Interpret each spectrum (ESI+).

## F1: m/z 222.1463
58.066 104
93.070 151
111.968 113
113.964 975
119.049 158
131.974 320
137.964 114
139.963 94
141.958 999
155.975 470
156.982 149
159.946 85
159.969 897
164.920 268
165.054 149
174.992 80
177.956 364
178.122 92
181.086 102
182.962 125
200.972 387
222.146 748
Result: Reads as inorganic or metal-containing ion. It comes off at 3.4 min.

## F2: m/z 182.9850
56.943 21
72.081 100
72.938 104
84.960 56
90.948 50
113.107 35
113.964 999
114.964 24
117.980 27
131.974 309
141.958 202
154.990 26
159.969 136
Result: Reads as inorganic or metal-containing ion. It comes off at 3.4 min.

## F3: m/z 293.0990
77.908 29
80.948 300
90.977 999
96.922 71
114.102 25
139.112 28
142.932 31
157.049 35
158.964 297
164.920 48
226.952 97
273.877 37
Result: Reads as inorganic or metal-containing ion. It comes off at 3.4 min.

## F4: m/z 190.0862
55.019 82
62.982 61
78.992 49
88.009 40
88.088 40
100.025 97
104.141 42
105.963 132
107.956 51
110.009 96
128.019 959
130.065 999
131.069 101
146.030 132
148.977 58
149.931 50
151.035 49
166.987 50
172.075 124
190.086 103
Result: [M+H]+ of C11H11NO2, probably Indole-3-propionic acid, O=C(O)CCc1c[nH]c2ccccc12. It comes off at 3.5 min.

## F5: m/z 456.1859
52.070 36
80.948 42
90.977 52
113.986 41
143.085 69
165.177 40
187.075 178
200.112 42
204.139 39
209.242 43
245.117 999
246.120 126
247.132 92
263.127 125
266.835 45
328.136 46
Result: Fragment formulas: 263.127 C15H19O4+, 245.117 C15H17O3+, 187.075 C12H11O2+. Ion C21H30NO10+, likely [M+NH4]+ of C21H26O10; structure open. It comes off at 3.5 min.

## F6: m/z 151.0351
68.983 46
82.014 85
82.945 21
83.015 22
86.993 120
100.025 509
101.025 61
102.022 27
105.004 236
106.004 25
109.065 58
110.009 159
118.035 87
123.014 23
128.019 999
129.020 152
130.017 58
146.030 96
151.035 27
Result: Likely magnesium adduct ion: MgC5H7N2O2+. It comes off at 3.5 min.

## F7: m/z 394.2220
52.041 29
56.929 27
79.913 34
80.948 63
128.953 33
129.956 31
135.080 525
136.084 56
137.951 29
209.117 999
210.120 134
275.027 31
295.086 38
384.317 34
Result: [M+NH4]+ of C21H28O6, probably Bisphenol A bis(2,3-dihydroxypropyl) ether, CC(C)(c1ccc(OCC(O)CO)cc1)c1ccc(OCC(O)CO)cc1. Class: Benzene and substituted derivatives. A better scan would help confirm this. It comes off at 3.5 min.
Ranked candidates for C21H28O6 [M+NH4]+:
  Bisphenol A bis(2,3-dihydroxypropyl) ether, CC(C)(c1ccc(OCC(O)CO)cc1)c1ccc(OCC(O)CO)cc1, p=87%
  something else, p=13%

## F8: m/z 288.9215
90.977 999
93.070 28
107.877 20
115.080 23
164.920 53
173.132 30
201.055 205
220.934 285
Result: Reads as inorganic or metal-containing ion. A better scan would help confirm this. It comes off at 3.5 min.

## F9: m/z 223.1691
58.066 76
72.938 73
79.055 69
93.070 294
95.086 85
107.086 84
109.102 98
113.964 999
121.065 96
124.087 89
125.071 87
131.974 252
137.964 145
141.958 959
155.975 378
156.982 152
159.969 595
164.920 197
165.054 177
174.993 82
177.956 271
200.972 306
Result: Fragment formulas: 121.065 C8H9O+, 109.102 C8H13+, 93.070 C7H9+. Ion C14H23O2+, likely [M+H]+ of C14H22O2; structure open. Some main peaks are unassigned, so the spectrum may be mixed. It comes off at 3.6 min.

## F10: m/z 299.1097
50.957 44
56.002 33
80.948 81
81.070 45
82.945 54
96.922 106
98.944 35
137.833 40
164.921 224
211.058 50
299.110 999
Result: The ion is C12H20NaO7+. This ion alone may not settle the call. It comes off at 3.6 min.

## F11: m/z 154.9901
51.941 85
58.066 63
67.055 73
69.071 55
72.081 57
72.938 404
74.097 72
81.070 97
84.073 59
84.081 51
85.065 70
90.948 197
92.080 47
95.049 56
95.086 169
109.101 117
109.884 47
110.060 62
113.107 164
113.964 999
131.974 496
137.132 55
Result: Reads as inorganic or metal-containing ion. It comes off at 3.6 min.

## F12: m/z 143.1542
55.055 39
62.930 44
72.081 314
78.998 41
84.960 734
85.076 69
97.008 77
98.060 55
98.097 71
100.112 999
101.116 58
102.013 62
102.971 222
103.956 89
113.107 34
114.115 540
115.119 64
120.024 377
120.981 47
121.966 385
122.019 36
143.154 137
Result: Ion C8H19N2+, likely [M+H]+ of C8H18N2; structure open. It comes off at 3.6 min.

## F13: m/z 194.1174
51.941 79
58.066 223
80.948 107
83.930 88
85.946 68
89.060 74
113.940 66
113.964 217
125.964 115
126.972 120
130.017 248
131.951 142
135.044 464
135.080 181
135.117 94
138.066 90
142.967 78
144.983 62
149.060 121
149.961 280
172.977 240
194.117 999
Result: The ion is C11H16NO2+. A better scan would help confirm this. It comes off at 3.6 min.

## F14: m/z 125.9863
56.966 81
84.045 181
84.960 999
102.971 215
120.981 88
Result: Likely calcium adduct ion: CaC3H4NO2+. It comes off at 3.7 min.

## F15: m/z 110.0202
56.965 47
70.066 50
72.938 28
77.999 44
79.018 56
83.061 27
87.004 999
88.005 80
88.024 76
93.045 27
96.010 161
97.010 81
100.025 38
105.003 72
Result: Likely magnesium adduct ion: MgC2H4N3O+. A better scan would help confirm this. It comes off at 3.7 min.

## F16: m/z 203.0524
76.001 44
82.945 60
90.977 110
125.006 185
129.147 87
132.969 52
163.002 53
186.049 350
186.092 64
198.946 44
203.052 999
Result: [M+H]+ of C12H10OS, probably Diphenylsulfoxide, [O-][S+](c1ccccc1)c1ccccc1. Class: Benzene and substituted derivatives. It comes off at 3.7 min.
Ranked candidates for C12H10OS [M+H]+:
  Diphenylsulfoxide, [O-][S+](c1ccccc1)c1ccccc1, p=77%
  something else, p=23%

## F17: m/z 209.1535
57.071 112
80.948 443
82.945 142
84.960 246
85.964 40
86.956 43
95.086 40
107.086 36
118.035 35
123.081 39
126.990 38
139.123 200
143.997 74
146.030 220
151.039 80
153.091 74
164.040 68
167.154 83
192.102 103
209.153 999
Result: The ion is C13H21O2+. A better scan would help confirm this. Some main peaks are unassigned, so the spectrum may be mixed. It comes off at 3.7 min.

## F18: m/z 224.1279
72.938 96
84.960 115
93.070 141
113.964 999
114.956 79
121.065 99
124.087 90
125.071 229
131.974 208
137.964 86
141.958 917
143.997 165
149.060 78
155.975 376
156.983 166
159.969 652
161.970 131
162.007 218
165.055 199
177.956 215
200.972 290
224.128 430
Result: Tentative composition C12H18NO3+. The call may need more than this one scan. Some main peaks are unassigned, so the spectrum may be mixed. It comes off at 3.7 min.

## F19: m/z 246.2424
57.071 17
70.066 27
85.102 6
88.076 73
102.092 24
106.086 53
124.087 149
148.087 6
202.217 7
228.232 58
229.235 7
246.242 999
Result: Peaks explained: 228.232 C14H30NO+, 202.217 C12H28NO+, 57.071 C4H9+. The ion is C14H32NO2+. Class: Fatty Acyls. It comes off at 3.8 min.

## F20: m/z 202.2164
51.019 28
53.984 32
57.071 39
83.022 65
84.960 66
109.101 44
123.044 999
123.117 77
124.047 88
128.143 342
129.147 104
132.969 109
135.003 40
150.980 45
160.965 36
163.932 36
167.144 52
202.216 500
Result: Tentative composition C12H28NO+. A better scan would help confirm this. Some main peaks are unassigned, so the spectrum may be mixed. It comes off at 3.8 min.

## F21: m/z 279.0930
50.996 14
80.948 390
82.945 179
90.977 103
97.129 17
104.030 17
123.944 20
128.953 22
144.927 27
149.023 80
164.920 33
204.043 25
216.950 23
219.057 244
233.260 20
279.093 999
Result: The ion is C18H16OP+. A better scan would help confirm this. It comes off at 3.8 min.

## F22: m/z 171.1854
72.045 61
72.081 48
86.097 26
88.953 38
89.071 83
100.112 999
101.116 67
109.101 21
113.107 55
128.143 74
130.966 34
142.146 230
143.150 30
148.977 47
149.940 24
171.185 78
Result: Peaks explained: 128.143 C8H18N+, 113.107 C6H13N2+, 100.112 C6H14N+, 72.081 C4H10N+. Ion C10H23N2+, likely [M+H]+ of C10H22N2; structure open. It comes off at 3.8 min.
Ranked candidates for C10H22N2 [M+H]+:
  N,N,N',N'-tetraethylethene-1,2-diamine, CCN(C=CN(CC)CC)CC, p=17%
  something else, p=83%

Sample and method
Organism: Homo sapiens
Mass spectrometer: Q Exactive
Study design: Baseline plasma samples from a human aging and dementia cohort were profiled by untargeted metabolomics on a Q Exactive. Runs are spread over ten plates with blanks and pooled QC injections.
Material: blood plasma
Project: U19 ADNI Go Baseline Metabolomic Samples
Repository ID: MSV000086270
